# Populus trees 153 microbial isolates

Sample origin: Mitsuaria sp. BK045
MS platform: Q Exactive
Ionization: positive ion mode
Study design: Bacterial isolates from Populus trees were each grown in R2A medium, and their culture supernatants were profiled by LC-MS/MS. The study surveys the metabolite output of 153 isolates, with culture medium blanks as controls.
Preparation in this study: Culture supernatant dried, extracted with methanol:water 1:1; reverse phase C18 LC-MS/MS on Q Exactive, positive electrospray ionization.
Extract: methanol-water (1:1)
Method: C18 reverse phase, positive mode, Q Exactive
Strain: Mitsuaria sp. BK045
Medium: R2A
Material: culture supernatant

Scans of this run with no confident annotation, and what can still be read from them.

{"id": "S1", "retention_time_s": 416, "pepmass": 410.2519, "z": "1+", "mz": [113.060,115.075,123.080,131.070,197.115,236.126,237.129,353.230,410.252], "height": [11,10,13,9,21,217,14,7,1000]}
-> Ion formula probably C20H37NNaO6+. Estimated probability 0.69.
Assigned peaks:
- 410.252 = C20H37NNaO6+ precursor
- 236.126 = C11H19NNaO3+
- 197.115 = C9H18NaO3+
- 131.070 = C6H11O3+
- 123.080 = C8H11O+
- 115.075 = C6H11O2+
- 113.060 = C6H9O2+

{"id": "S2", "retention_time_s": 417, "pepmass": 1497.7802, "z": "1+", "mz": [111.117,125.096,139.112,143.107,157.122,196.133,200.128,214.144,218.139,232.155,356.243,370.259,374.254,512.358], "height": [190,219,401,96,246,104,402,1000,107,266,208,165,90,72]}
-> By mass alone: 157.122 C9H17O2+, 143.107 C8H15O2+, 139.112 C9H15O+, 125.096 C8H13O+, 111.117 C8H15+.

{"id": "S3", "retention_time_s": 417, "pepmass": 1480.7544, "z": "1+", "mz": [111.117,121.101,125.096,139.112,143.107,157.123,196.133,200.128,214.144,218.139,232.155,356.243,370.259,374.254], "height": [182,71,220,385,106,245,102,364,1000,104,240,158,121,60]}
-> By mass alone: 157.123 C9H17O2+, 143.107 C8H15O2+, 139.112 C9H15O+, 125.096 C8H13O+, 121.101 C9H13+, 111.117 C8H15+.

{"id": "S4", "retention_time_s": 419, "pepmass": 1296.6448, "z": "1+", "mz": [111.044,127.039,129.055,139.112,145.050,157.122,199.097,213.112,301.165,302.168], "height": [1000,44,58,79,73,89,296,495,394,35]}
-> By mass alone: 157.122 C9H17O2+, 145.050 C6H9O4+, 139.112 C9H15O+, 129.055 C6H9O3+, 111.044 C6H7O2+.

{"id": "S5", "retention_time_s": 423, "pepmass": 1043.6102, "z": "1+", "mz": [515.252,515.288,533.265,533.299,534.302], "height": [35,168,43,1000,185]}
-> Ion formula probably C60H84N4NaO10+. This ion alone may not settle the call. Much of the strong signal is not assigned to this ion.

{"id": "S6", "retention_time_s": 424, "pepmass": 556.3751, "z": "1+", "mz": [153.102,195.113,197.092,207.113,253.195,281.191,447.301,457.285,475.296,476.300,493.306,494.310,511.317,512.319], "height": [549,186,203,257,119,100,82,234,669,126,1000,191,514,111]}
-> Ion formula probably C32H50N3O5+. Estimated probability 0.53.
Assigned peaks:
- 511.317 = C30H43N2O5+ (loss of C2H7N)
- 493.306 = C30H41N2O4+ (loss of C2H9NO)
- 475.296 = C30H39N2O3+ (loss of C2H11NO2)
- 457.285 = C30H37N2O2+ (loss of C2H13NO3)
- 447.301 = C29H39N2O2+
- 281.191 = C20H25O+
- 253.195 = C19H25+
- 207.113 = C11H15N2O2+
- 197.092 = C9H13N2O3+
- 195.113 = C10H15N2O2+
- 153.102 = C8H13N2O+

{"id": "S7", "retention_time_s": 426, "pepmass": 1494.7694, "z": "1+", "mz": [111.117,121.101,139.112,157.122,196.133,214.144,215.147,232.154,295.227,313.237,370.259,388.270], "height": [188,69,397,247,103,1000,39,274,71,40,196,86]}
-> By mass alone: 157.122 C9H17O2+, 139.112 C9H15O+, 121.101 C9H13+, 111.117 C8H15+.

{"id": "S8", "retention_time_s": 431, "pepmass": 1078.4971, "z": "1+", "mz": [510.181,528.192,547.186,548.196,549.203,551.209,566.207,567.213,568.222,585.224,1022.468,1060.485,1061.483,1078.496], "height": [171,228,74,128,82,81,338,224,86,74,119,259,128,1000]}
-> Mass differences fit H2O to 1060.485.

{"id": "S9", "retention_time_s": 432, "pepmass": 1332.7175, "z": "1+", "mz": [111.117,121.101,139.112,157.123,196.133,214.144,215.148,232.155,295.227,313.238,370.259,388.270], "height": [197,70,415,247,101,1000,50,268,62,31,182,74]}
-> By mass alone: 157.123 C9H17O2+, 139.112 C9H15O+, 121.101 C9H13+, 111.117 C8H15+.

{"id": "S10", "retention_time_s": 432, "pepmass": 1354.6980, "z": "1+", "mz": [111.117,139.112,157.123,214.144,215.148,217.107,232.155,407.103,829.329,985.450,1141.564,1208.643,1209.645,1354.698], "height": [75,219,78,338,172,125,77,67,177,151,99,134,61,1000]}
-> Ion formula probably C64H108NO29+. Estimated probability 0.57.
Assigned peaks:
- 1354.698 = C64H108NO29+ precursor
- 1208.643 = C58H98NO25+
- 1141.564 = C53H89O26+
- 985.450 = C44H73O24+
- 407.103 = C12H23O15+
- 232.155 = C11H22NO4+
- 217.107 = C10H17O5+
- 214.144 = C11H20NO3+
- 157.123 = C9H17O2+
- 139.112 = C9H15O+
- 111.117 = C8H15+

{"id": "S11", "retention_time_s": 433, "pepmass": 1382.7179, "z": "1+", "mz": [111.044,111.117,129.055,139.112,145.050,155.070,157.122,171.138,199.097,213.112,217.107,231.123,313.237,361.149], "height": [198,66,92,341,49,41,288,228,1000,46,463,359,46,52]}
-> By mass alone: 171.138 C10H19O2+, 157.122 C9H17O2+, 139.112 C9H15O+, 129.055 C6H9O3+, 111.117 C8H15+, 111.044 C6H7O2+.

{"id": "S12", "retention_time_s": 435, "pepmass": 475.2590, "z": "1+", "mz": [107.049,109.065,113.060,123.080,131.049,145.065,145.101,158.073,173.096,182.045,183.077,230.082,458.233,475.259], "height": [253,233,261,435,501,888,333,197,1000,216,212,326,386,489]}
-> Ion formula probably C29H35N2O4+. Estimated probability 0.75.
Assigned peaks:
- 475.259 = C29H35N2O4+ precursor
- 458.233 = C29H32NO4+ (loss of NH3)
- 230.082 = C13H12NO3+
- 183.077 = C8H11N2O3+
- 182.045 = C8H8NO4+
- 173.096 = C12H13O+
- 158.073 = C11H10O+•
- 145.101 = C11H13+
- 145.065 = C10H9O+
- 131.049 = C9H7O+
- 123.080 = C8H11O+
- 113.060 = C6H9O2+
- 109.065 = C7H9O+
- 107.049 = C7H7O+

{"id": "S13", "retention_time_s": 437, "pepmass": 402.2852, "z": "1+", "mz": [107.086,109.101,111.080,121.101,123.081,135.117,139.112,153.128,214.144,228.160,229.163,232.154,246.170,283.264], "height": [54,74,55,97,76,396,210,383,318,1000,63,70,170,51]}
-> Ion formula probably C21H40NO6+. Estimated probability 0.75.
Assigned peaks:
- 283.264 = C18H35O2+
- 246.170 = C12H24NO4+
- 232.154 = C11H22NO4+
- 228.160 = C12H22NO3+
- 214.144 = C11H20NO3+
- 153.128 = C10H17O+
- 139.112 = C9H15O+
- 135.117 = C10H15+
- 123.081 = C8H11O+
- 121.101 = C9H13+
- 111.080 = C7H11O+
- 109.101 = C8H13+
- 107.086 = C8H11+

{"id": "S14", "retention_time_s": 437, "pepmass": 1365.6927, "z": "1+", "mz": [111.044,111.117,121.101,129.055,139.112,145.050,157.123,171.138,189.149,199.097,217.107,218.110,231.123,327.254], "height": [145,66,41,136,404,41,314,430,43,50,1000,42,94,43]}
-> By mass alone: 171.138 C10H19O2+, 157.123 C9H17O2+, 139.112 C9H15O+, 129.055 C6H9O3+, 111.117 C8H15+, 111.044 C6H7O2+.

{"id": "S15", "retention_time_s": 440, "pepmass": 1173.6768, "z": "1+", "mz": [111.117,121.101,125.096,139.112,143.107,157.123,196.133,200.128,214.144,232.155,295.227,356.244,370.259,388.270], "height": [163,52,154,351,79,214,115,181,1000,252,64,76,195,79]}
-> By mass alone: 157.123 C9H17O2+, 143.107 C8H15O2+, 139.112 C9H15O+, 125.096 C8H13O+, 121.101 C9H13+, 111.117 C8H15+.
